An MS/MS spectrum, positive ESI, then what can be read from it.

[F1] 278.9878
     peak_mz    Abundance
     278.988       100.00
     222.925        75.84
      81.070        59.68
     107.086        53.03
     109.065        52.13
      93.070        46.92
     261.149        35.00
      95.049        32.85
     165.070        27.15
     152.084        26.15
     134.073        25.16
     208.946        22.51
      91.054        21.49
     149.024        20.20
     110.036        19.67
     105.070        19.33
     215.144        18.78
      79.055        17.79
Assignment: Mass differences fit C4H8 to 222.925. No confident formula. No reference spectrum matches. Elutes at 476 s.

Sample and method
Source given for the study: environmental samples
Mass spectrometer: Q Exactive
This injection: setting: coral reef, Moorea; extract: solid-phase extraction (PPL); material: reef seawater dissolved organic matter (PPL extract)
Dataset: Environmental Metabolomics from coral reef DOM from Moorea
